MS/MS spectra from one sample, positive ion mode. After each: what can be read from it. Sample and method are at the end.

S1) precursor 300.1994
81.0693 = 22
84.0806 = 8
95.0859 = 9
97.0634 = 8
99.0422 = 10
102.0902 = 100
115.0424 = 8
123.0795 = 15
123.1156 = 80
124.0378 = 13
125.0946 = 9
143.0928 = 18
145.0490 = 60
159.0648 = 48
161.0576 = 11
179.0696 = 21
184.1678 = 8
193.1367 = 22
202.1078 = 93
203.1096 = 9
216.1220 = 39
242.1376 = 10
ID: Reads as magnesium adduct ion (MgC12H31NO4Na+). Elutes at 159 s.

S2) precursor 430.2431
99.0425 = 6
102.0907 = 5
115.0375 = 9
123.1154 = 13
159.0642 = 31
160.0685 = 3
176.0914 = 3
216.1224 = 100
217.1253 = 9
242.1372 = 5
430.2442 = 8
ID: [M+H]+ of C21H35NO8, probably COC(=O)CCC(=O)OCCN1C(C)(C)CC(OC(=O)CCC(=O)OC)CC1(C)C. Likely class: Carboxylic acids and derivatives. Elutes at 176 s.
Fragment ions: 430.2442: C21H36NO8+ precursor; 242.1372: C12H20NO4+ (loss of C9H16O4); 216.1224: C10H18NO4+; 159.0642: C7H11O4+ (piece *CCOC(=O)CCC(=O)OC); 123.1154: C9H15+; 115.0375: C5H7O3+ (piece *C(=O)CCC(=O)OC); 102.0907: C5H12NO+; 99.0425: C5H7O2+
Chance of each structure for C21H35NO8 [M+H]+: 0.78 COC(=O)CCC(=O)OCCN1C(C)(C)CC(OC(=O)CCC(=O)OC)CC1(C)C; 0.22 something else

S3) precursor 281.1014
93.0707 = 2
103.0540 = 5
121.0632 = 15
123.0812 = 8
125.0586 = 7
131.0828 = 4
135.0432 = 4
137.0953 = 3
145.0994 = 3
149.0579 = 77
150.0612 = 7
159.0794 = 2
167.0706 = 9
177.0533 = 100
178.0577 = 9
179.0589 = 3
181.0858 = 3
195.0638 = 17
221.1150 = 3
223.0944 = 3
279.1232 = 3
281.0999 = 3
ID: Likely formula C14H16O6 ([M+H]+, ion C14H17O6+). Elutes at 184 s.
Fragment ions: 281.0999: C14H17O6+ precursor; 195.0638: C10H11O4+ (loss of C4H6O2); 177.0533: C10H9O3+ (loss of C4H8O3); 149.0579: C9H9O2+ (loss of C5H8O4); 125.0586: C7H9O2+ (loss of C7H8O4); 121.0632: C8H9O+ (loss of C6H8O5); 103.0540: C8H7+ (loss of C6H10O6)
Chance of each structure for C14H16O6 [M+H]+: 0.32 Talarodioxadione, CC1Cc2cc(O)cc(O)c2C(=O)OC(C)CC(=O)O1; 0.04 C=C(C)C(=O)OC12CC3CC(C1)OC(=O)C(C2)C(=O)O3; 0.64 something else

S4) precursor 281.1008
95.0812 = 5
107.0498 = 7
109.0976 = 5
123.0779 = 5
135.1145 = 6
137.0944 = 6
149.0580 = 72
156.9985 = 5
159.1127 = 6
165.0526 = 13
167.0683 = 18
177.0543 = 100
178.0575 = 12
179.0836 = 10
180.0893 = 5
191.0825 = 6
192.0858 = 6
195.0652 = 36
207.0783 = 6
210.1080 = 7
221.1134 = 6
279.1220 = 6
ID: Best ion formula, uncertain: C14H17O6+. A better scan would help confirm this. Elutes at 207 s.

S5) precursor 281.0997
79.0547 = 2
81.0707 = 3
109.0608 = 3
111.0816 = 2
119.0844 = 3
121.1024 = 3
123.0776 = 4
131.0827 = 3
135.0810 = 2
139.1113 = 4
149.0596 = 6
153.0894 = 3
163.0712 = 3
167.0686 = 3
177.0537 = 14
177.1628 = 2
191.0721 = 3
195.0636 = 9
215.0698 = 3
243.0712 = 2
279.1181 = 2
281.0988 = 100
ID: Best ion formula, uncertain: C12H18NaO6+. A better scan would help confirm this. Elutes at 216 s.
Fragment ions: 281.0988: C12H18NaO6+ precursor; 195.0636: C10H11O4+ (loss of C2H7NaO2); 177.0537: C10H9O3+ (loss of C2H9NaO3); 167.0686: C9H11O3+ (loss of C3H7NaO3); 163.0712: C8H12NaO2+ (loss of C4H6O4); 153.0894: C9H13O2+ (loss of C3H5NaO4); 139.1113: C9H15O+ (loss of C3H3NaO5); 123.0776: C6H12NaO+ (loss of C6H6O5); 119.0844: C9H11+ (loss of C3H7NaO6); 109.0608: C5H10NaO+ (loss of C7H8O5)

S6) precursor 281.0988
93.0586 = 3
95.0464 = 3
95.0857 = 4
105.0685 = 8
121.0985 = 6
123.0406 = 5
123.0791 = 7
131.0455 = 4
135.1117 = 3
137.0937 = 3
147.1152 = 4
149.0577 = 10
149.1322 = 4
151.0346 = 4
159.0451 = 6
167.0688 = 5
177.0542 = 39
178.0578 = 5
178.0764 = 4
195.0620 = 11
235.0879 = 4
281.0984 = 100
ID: Best ion formula, uncertain: C12H18NaO6+. Elutes at 217 s.
Fragment ions: 281.0984: C12H18NaO6+ precursor; 195.0620: C8H12NaO4+ (loss of C4H6O2); 177.0542: C10H9O3+ (loss of C2H9NaO3); 167.0688: C9H11O3+ (loss of C3H7NaO3); 151.0346: C6H8NaO3+ (loss of C6H10O3); 149.0577: C9H9O2+ (loss of C3H9NaO4); 131.0455: C7H8NaO+ (loss of C5H10O5); 123.0791: C8H11O+ (loss of C4H7NaO5); 105.0685: C8H9+ (loss of C4H9NaO6); 95.0857: C7H11+ (loss of C5H7NaO6); 95.0464: C4H8NaO+ (loss of C8H10O5)

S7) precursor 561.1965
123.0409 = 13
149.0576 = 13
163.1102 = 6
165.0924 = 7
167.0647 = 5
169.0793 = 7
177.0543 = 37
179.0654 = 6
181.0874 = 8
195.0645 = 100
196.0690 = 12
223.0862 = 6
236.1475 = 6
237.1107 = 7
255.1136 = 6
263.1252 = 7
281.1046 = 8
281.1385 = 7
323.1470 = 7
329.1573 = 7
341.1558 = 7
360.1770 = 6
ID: Best ion formula, uncertain: C28H33O12+. A better scan would help confirm this. Elutes at 218 s.
Fragment ions: 341.1558: C17H25O7+; 329.1573: C16H25O7+; 323.1470: C17H23O6+; 263.1252: C15H19O4+; 255.1136: C20H15+; 237.1107: C13H17O4+; 195.0645: C10H11O4+; 163.1102: C11H15O+; 149.0576: C9H9O2+

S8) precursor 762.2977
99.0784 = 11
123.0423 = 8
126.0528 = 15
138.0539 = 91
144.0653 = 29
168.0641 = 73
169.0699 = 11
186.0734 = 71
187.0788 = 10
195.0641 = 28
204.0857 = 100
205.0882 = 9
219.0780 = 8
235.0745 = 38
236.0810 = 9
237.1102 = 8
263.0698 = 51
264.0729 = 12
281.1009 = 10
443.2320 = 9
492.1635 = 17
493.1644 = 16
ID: Small ions: 138.0539 C7H8NO2+. Elutes at 220 s.

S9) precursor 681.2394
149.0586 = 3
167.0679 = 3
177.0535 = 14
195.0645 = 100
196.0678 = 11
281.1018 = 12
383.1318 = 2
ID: Best ion formula, uncertain: C32H41O16+. Elutes at 224 s.
Fragment ions: 195.0645: C10H11O4+; 177.0535: C10H9O3+

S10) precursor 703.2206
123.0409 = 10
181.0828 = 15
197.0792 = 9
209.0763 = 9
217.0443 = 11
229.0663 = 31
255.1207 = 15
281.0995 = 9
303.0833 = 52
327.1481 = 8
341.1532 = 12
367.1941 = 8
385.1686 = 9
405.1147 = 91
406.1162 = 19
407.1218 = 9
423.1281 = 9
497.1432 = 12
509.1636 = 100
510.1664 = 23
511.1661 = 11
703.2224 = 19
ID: Best ion formula, uncertain: C32H40NaO16+. Elutes at 224 s.
Fragment ions: 703.2224: C32H40NaO16+ precursor; 509.1636: C24H29O12+ (loss of C8H11NaO4); 497.1432: C17H30NaO15+; 405.1147: C20H21O9+; 385.1686: C15H29O11+; 367.1941: C16H31O9+; 341.1532: C15H26NaO7+; 303.0833: C16H15O6+; 281.0995: C14H17O6+; 255.1207: C13H19O5+; 229.0663: C8H14NaO6+; 209.0763: C9H14NaO4+; 197.0792: C10H13O4+; 181.0828: C8H14NaO3+
Chance of each structure for C32H40O16 [M+Na]+: 0.10 15G256alpha-2, CC(Cc1cc(O)cc(O)c1C(=O)OC(C)CC(=O)O)OC(=O)CC(C)OC(=O)c1c(O)cc(O)cc1CC(C)OC(=O)CC(O)CO; 0.90 something else

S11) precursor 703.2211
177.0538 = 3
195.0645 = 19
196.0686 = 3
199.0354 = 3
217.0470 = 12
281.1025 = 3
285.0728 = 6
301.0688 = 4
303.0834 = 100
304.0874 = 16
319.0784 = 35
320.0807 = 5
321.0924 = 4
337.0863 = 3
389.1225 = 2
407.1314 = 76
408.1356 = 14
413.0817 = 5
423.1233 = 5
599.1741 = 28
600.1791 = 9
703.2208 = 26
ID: Best ion formula, uncertain: C32H40NaO16+. A better scan would help confirm this. Elutes at 230 s.
Fragment ions: 703.2208: C32H40NaO16+ precursor; 599.1741: C30H31O13+ (loss of C2H9NaO3); 407.1314: C20H23O9+; 319.0784: C16H15O7+; 303.0834: C16H15O6+; 285.0728: C16H13O5+; 217.0470: C12H9O4+; 195.0645: C10H11O4+

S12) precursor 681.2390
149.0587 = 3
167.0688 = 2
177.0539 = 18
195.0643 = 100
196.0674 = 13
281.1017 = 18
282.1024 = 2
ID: Best ion formula, uncertain: C32H41O16+. Elutes at 231 s.
Fragment ions: 195.0643: C10H11O4+; 177.0539: C10H9O3+

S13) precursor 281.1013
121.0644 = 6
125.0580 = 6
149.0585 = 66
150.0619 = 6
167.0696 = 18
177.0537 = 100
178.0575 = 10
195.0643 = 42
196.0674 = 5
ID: Likely formula C14H16O6 ([M+H]+, ion C14H17O6+). Elutes at 232 s.
Fragment ions: 195.0643: C10H11O4+ (loss of C4H6O2); 177.0537: C10H9O3+ (loss of C4H8O3); 167.0696: C9H11O3+ (loss of C5H6O3); 149.0585: C9H9O2+ (loss of C5H8O4); 125.0580: C7H9O2+ (loss of C7H8O4); 121.0644: C8H9O+ (loss of C6H8O5)
Chance of each structure for C14H16O6 [M+H]+: 0.32 Talarodioxadione, CC1Cc2cc(O)cc(O)c2C(=O)OC(C)CC(=O)O1; 0.04 C=C(C)C(=O)OC12CC3CC(C1)OC(=O)C(C2)C(=O)O3; 0.64 something else

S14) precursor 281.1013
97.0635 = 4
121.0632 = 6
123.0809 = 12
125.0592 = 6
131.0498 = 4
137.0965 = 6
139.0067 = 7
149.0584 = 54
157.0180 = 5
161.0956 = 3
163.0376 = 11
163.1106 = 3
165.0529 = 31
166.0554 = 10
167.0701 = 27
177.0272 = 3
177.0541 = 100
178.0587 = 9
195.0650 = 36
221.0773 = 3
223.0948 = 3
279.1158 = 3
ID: Likely formula C14H16O6 ([M+H]+, ion C14H17O6+). Elutes at 234 s.
Fragment ions: 177.0541: C10H9O3+ (loss of C4H8O3); 165.0529: C9H9O3+ (loss of C5H8O3); 163.0376: C9H7O3+ (loss of C5H10O3); 149.0584: C9H9O2+ (loss of C5H8O4); 125.0592: C7H9O2+ (loss of C7H8O4); 121.0632: C8H9O+ (loss of C6H8O5)
Chance of each structure for C14H16O6 [M+H]+: 0.32 Talarodioxadione, CC1Cc2cc(O)cc(O)c2C(=O)OC(C)CC(=O)O1; 0.04 C=C(C)C(=O)OC12CC3CC(C1)OC(=O)C(C2)C(=O)O3; 0.64 something else

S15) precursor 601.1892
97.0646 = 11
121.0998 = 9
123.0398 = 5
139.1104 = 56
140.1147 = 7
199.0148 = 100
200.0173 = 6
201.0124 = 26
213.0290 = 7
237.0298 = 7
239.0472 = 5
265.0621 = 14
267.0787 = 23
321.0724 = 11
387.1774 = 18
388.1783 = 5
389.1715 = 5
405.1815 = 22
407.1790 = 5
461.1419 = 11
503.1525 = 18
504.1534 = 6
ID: Best ion formula, uncertain: C28H34NaO13+. A better scan would help confirm this. Elutes at 235 s.
Fragment ions: 503.1525: C25H27O11+ (loss of C3H7NaO2); 461.1419: C23H25O10+ (loss of C5H9NaO3); 407.1790: C23H28NaO5+ (loss of C5H6O8); 389.1715: C25H25O4+; 387.1774: C22H27O6+; 267.0787: C20H11O+; 139.1104: C9H15O+; 121.0998: C9H13+; 97.0646: C6H9O+
Chance of each structure for C28H34O13 [M+Na]+: 0.27 Ascotrichester B, CC(O)CC(=O)OC(C)Cc1cc(O)cc(O)c1C(=O)OC(C)CC(=O)OC(C)Cc1cc(O)cc(O)c1C(=O)O; 0.06 CC(O)Cc1cc(O)cc(O)c1C(=O)OC(C)CC(=O)OC(C)Cc1cc(O)cc(O)c1C(=O)OC(C)CC(=O)O; 0.67 something else

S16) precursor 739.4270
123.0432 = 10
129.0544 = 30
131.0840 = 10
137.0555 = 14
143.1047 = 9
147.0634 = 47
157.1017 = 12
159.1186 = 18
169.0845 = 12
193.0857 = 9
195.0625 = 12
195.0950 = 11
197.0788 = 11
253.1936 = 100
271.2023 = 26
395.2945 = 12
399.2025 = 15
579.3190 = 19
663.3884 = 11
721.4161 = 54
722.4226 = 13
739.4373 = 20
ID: Best ion formula, uncertain: C39H63O13+. Likely class: Steroids and steroid derivatives. Elutes at 239 s.
Fragment ions: 663.3884: C33H59O13+ (loss of C6H4); 271.2023: C19H27O+; 253.1936: C19H25+; 197.0788: C10H13O4+; 169.0845: C9H13O3+; 147.0634: C6H11O4+; 143.1047: C8H15O2+; 131.0840: C10H11+; 129.0544: C6H9O3+

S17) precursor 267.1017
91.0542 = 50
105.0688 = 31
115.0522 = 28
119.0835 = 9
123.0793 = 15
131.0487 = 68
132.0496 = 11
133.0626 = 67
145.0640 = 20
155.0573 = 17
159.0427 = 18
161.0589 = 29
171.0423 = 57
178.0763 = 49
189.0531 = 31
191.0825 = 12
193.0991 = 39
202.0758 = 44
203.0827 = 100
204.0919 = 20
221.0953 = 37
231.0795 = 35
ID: Best ion formula, uncertain: C17H15O3+. Elutes at 244 s.
Fragment ions: 231.0795: C17H11O+ (loss of 2 H2O); 221.0953: C16H13O+ (loss of CH2O2); 204.0919: C16H12+•; 202.0758: C16H10+•; 193.0991: C15H13+ (loss of C2H2O3); 189.0531: C11H9O3+ (loss of C6H6); 178.0763: C14H10+•; 171.0423: C11H7O2+ (loss of C6H8O); 161.0589: C10H9O2+ (loss of C7H6O); 159.0427: C10H7O2+ (loss of C7H8O); 145.0640: C10H9O+ (loss of C7H6O2); 131.0487: C9H7O+ (loss of C8H8O2); 105.0688: C8H9+ (loss of C9H6O3); 91.0542: C7H7+ (loss of C10H8O3)

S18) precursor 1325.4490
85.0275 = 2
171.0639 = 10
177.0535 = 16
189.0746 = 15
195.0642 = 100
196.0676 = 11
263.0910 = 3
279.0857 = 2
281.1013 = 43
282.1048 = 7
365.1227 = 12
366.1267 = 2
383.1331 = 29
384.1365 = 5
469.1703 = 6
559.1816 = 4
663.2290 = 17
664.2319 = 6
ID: Likely formula C32H38O15 ([2M+H]+, ion C64H77O30+). This ion alone may not settle the call. Elutes at 253 s.
Fragment ions: 469.1703: C15H33O16+; 195.0642: C10H11O4+; 189.0746: C8H13O5+; 177.0535: C10H9O3+; 171.0639: C8H11O4+

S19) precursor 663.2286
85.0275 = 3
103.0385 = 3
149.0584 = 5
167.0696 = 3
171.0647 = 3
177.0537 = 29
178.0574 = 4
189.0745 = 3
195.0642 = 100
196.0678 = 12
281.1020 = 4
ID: Best ion formula, uncertain: C32H39O15+. Elutes at 254 s.
Fragment ions: 195.0642: C10H11O4+; 177.0537: C10H9O3+; 149.0584: C9H9O2+

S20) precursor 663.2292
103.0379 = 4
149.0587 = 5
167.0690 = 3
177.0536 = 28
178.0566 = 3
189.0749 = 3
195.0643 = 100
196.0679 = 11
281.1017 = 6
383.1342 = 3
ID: Best ion formula, uncertain: C32H39O15+. Elutes at 257 s.
Fragment ions: 195.0643: C10H11O4+; 177.0536: C10H9O3+; 149.0587: C9H9O2+; 103.0379: C4H7O3+

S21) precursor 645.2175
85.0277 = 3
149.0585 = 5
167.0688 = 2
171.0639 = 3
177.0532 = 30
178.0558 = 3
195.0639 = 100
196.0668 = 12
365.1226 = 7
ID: Best ion formula, uncertain: C32H37O14+. Elutes at 259 s.
Fragment ions: 195.0639: C10H11O4+; 177.0532: C10H9O3+; 149.0585: C9H9O2+
Chance of each structure: 0.04 15G256omicron, CC(O)Cc1cc(O)cc(O)c1C(=O)OC(C)CC(=O)OC(C)Cc1cc(O)cc(O)c1C(=O)OC(C)CC(=O)OC1COC(=O)C1 as [M+H-H2O]+; 0.04 CC1Cc2cc(O)cc(O)c2C(=O)OC(C)CC(=O)OCC(O)CC(=O)OC(C)Cc2cc(O)cc(O)c2C(=O)OC(C)CC(=O)O1 as [M+H-H2O]+; 0.04 CC1Cc2cc(O)cc(O)c2C(=O)OC(C)CC(=O)OC(C)Cc2cc(O)cc(O)c2C(=O)OC(C)CC(=O)OC(CO)CC(=O)O1 as [M+H-H2O]+; 0.03 C=C1CC(=O)OC(C)Cc2cc(O)cc(O)c2C(=O)OC(C)CC(=O)OC(C)Cc2cc(O)cc(O)c2C(=O)OC(C)CC(=O)O1 as [M+H]+ (in silico); 0.85 something else

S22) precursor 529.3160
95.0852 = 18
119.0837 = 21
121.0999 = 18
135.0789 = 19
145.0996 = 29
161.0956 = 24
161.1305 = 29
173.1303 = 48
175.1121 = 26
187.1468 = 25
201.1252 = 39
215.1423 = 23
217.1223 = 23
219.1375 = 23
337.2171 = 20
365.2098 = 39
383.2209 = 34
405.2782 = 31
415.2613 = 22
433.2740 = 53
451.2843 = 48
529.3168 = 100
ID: Small ions: 173.1303 C13H17+, 161.1305 C12H17+, 145.0996 C11H13+, 121.0999 C9H13+, 95.0852 C7H11+. Elutes at 268 s.

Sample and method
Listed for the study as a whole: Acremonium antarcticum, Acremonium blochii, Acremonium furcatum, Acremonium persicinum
Instrument: impact HD
Preparation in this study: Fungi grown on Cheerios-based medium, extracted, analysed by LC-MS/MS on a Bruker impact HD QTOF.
Method: LC-MS/MS, Bruker impact HD
Medium: Cheerios-based medium
Study: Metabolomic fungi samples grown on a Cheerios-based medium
